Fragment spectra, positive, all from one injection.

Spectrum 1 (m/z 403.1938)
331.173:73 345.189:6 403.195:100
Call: Best ion formula, uncertain: C17H32NaO9+. (p = 0.51). It comes off at 930 s.
Fragment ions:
331.173 = C14H28NaO7+ (C3H4O2 lost)
345.189 = C15H30NaO7+ (C2H2O2 lost)
403.195 = C17H32NaO9+ (precursor)

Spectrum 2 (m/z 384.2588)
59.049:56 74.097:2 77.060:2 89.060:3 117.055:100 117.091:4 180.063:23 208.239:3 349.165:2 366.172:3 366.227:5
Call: Likely formula C17H34O8 ([M+NH4]+, ion C17H38NO8+). (p = 0.83). It comes off at 930 s.
Candidates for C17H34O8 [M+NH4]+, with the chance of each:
CC(CO)OCC(C)OCC(C)OCC(C)OCC(C)OCC(=O)O (in silico): 0.09
CC(O)COC(C)COC(C)COC(C)COC(C)COC(=O)CO (in silico): 0.06
none of these: 0.85
Fragment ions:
59.049 = C3H7O+
117.055 = C5H9O3+

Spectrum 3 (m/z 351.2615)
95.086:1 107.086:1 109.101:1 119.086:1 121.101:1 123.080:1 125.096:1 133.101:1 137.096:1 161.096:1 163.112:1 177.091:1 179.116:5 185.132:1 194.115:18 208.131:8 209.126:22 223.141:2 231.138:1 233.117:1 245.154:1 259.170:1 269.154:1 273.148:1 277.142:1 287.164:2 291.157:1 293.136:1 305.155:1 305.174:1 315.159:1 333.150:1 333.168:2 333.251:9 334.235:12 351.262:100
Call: Best ion formula, uncertain: C18H36N2NaO3+. (p = 0.54). It comes off at 931 s.
Fragment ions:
107.086 = C8H11+
109.101 = C8H13+
123.080 = C8H11O+
179.116 = C8H16N2NaO+
194.115 = C9H17NNaO2+
208.131 = C10H19NNaO2+
209.126 = C9H18N2NaO2+
223.141 = C10H20N2NaO2+
333.251 = C18H34N2NaO2+ (H2O lost)
334.235 = C18H33NNaO3+ (NH3 lost)
351.262 = C18H36N2NaO3+ (precursor)

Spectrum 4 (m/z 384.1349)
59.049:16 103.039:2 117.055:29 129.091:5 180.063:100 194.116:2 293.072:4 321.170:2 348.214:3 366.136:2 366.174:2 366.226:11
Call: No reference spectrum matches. No formula scored well. Fragments with one fitting formula: 117.055 C5H9O3+, 59.049 C3H7O+. It comes off at 936 s.

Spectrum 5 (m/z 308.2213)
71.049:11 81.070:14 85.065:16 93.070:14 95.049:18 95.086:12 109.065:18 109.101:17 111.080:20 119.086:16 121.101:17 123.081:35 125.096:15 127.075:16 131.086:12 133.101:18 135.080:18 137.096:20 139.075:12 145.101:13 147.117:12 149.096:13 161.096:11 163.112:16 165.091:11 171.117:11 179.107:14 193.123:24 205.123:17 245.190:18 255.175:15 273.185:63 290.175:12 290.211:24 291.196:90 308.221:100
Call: Best ion formula, uncertain: C18H30NO3+. A better scan would help confirm this. (p = 0.80). It comes off at 936 s.
Fragment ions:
71.049 = C4H7O+
81.070 = C6H9+
85.065 = C5H9O+
93.070 = C7H9+
95.049 = C6H7O+
95.086 = C7H11+
109.065 = C7H9O+
109.101 = C8H13+
111.080 = C7H11O+
119.086 = C9H11+
121.101 = C9H13+
123.081 = C8H11O+
125.096 = C8H13O+
127.075 = C7H11O2+
131.086 = C10H11+
133.101 = C10H13+
135.080 = C9H11O+
137.096 = C9H13O+
139.075 = C8H11O2+
145.101 = C11H13+
147.117 = C11H15+
149.096 = C10H13O+
161.096 = C11H13O+
163.112 = C11H15O+
165.091 = C10H13O2+
179.107 = C11H15O2+
193.123 = C12H17O2+
205.123 = C13H17O2+
245.190 = C17H25O+ (CH5NO2 lost)
255.175 = C18H23O+ (2 H2O + NH3 lost)
273.185 = C18H25O2+ (H2O + NH3 lost)
290.211 = C18H28NO2+ (H2O lost)
291.196 = C18H27O3+ (NH3 lost)
308.221 = C18H30NO3+ (precursor)

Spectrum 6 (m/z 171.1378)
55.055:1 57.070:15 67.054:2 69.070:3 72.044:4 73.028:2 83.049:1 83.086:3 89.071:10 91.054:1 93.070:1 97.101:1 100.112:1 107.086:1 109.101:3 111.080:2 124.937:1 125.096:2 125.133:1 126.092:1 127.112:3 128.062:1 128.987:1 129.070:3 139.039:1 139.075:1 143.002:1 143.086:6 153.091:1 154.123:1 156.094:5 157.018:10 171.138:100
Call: Likely formula C10H18O2 ([M+H]+, ion C10H19O2+). It comes off at 942 s.

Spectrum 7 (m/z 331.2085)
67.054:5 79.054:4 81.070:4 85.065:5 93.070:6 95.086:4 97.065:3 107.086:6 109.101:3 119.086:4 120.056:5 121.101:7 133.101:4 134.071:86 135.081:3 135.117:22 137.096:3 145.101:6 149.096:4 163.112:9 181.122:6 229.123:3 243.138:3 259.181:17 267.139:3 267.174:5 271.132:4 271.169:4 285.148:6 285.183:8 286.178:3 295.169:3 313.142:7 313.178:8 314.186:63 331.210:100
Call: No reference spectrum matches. No formula scored well. Fragments with one fitting formula: 145.101 C11H13+, 135.117 C10H15+, 121.101 C9H13+, 120.056 C6H6N3+, 107.086 C8H11+, 93.070 C7H9+, 85.065 C5H9O+, 67.054 C5H7+. It comes off at 943 s.

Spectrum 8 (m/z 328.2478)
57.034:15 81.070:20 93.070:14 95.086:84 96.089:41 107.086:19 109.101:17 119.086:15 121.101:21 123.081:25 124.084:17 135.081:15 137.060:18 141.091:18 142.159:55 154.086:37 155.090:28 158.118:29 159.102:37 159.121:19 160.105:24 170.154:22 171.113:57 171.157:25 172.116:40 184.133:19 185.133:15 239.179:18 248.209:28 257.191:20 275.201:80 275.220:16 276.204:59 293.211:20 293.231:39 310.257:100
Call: The ion is C18H34NO4+. (p = 0.99). It comes off at 945 s.
Fragment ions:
57.034 = C3H5O+
81.070 = C6H9+
93.070 = C7H9+
95.086 = C7H11+
107.086 = C8H11+
109.101 = C8H13+
119.086 = C9H11+
121.101 = C9H13+
123.081 = C8H11O+
135.081 = C9H11O+
137.060 = C8H9O2+
141.091 = C8H13O2+
154.086 = C8H12NO2+
158.118 = C8H16NO2+
159.102 = C8H15O3+
170.154 = C10H20NO+
184.133 = C10H18NO2+
239.179 = C18H23+ (H11NO4 lost)
257.191 = C18H25O+ (H9NO3 lost)
275.201 = C18H27O2+ (2 H2O + NH3 lost)
293.211 = C18H29O3+ (H2O + NH3 lost)

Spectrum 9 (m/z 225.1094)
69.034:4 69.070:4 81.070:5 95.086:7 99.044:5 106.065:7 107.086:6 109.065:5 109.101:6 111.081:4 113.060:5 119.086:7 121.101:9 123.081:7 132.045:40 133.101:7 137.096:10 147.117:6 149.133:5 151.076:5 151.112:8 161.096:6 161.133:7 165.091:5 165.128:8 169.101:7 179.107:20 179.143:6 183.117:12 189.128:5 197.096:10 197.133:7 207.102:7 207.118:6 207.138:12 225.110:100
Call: Best ion formula, uncertain: C10H18NaO4+. Another ion of the same compound would help confirm this. It comes off at 946 s.

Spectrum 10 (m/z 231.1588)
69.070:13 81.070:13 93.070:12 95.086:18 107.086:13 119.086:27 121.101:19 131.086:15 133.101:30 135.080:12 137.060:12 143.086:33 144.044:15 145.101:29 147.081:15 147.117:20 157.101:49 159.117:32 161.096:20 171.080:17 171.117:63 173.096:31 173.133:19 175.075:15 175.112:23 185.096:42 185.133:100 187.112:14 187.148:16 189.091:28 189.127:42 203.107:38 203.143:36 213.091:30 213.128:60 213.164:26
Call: Best ion formula, uncertain: C12H23O4+. Another ion of the same compound would help confirm this. It comes off at 946 s.

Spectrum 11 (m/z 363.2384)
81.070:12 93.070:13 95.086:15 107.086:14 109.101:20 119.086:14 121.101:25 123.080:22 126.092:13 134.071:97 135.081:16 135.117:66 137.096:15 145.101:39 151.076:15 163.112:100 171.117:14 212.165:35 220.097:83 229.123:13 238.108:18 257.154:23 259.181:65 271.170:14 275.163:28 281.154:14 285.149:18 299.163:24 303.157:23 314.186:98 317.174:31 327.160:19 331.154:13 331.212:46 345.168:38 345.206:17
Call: Best ion formula, uncertain: C18H35O7+. Another ion of the same compound would help confirm this. It comes off at 946 s.

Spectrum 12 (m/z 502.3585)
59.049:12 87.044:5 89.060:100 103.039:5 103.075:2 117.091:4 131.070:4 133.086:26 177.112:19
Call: Best ion formula, uncertain: C23H52NO10+. (p = 0.68). It comes off at 949 s.
Candidates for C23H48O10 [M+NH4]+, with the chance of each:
CCCCCOCCOCCOCCOCCOCCOCCOCCOCCOCCO: 0.06
COCCOCCOCCOCCOCCOCCOCCOCCOCCOC(C)(C)C (in silico): 0.04
CCCCOCCOCCOCCOCCOCCOCCOCCOCCOCCOC: 0.03
CCC(C)COCCOCCOCCOCCOCCOCCOCCOCCOCCO: 0.03
CC(C)(C)OCCCOCCOCCOCCOCCOCCOCCOCCOCCO (in silico): 0.03
none of these: 0.81
Fragment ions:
59.049 = C3H7O+
87.044 = C4H7O2+
89.060 = C4H9O2+
103.039 = C4H7O3+
131.070 = C6H11O3+
133.086 = C6H13O3+
177.112 = C8H17O4+

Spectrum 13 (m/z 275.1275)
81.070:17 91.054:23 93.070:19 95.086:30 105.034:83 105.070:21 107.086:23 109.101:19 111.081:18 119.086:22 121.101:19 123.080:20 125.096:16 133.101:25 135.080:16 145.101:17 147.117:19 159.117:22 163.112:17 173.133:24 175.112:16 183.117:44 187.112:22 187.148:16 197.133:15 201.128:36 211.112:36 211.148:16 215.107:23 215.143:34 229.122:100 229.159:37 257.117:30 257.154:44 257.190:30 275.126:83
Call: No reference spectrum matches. No formula scored well. Neutral losses: H2O to 257.117, CH2O2 to 229.122, CH2O2 + H2O to 211.112, C2H2O3 to 201.128. Fragments with one fitting formula: 173.133 C13H17+, 163.112 C11H15O+, 159.117 C12H15+, 147.117 C11H15+, 145.101 C11H13+, 133.101 C10H13+, 125.096 C8H13O+, 121.101 C9H13+, 119.086 C9H11+, 111.081 C7H11O+, 109.101 C8H13+, 107.086 C8H11+, 105.070 C8H9+, 95.086 C7H11+, 93.070 C7H9+, 91.054 C7H7+, 81.070 C6H9+. It comes off at 951 s.

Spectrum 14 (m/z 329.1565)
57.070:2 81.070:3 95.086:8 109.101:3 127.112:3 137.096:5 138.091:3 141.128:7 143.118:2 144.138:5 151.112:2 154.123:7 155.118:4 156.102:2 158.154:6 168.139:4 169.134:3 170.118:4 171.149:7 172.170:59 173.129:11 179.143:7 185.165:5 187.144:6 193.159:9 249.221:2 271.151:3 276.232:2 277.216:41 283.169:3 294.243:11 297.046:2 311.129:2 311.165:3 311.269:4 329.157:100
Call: Best ion formula, uncertain: C14H26NaO7+. This spectrum alone may not be enough to confirm it. It comes off at 953 s.

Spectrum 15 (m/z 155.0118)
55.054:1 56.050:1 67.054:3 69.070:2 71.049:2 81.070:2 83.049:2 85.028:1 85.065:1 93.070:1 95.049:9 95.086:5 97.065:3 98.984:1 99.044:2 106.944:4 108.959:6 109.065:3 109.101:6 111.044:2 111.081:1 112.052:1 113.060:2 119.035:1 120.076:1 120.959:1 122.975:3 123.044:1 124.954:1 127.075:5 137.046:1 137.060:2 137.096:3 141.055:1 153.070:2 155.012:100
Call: Best ion formula, uncertain: C5H4ClN4+. It comes off at 953 s.

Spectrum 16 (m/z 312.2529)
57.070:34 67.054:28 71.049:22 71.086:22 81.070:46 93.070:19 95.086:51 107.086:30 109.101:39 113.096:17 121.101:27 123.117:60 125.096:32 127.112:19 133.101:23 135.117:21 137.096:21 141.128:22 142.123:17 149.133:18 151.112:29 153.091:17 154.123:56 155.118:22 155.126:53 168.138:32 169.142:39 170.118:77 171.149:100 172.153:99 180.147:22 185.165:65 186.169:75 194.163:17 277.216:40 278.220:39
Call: The ion is C18H34NO3+. Another ion of the same compound would help confirm this. (p = 0.94). It comes off at 957 s.
Fragment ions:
57.070 = C4H9+
67.054 = C5H7+
71.049 = C4H7O+
71.086 = C5H11+
81.070 = C6H9+
93.070 = C7H9+
95.086 = C7H11+
107.086 = C8H11+
109.101 = C8H13+
113.096 = C7H13O+
121.101 = C9H13+
123.117 = C9H15+
125.096 = C8H13O+
127.112 = C8H15O+
133.101 = C10H13+
135.117 = C10H15+
137.096 = C9H13O+
141.128 = C9H17O+
142.123 = C8H16NO+
149.133 = C11H17+
151.112 = C10H15O+
153.091 = C9H13O2+
154.123 = C9H16NO+
168.138 = C10H18NO+
170.118 = C9H16NO2+
277.216 = C18H29O2+ (H2O + NH3 lost)

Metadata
Instrument: Q Exactive HF
Method: LC-HRMS Q Exactive HF, positive mode
Extract: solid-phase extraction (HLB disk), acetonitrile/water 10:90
Setting: river, Luxembourg monitoring
Material: river surface water
Title: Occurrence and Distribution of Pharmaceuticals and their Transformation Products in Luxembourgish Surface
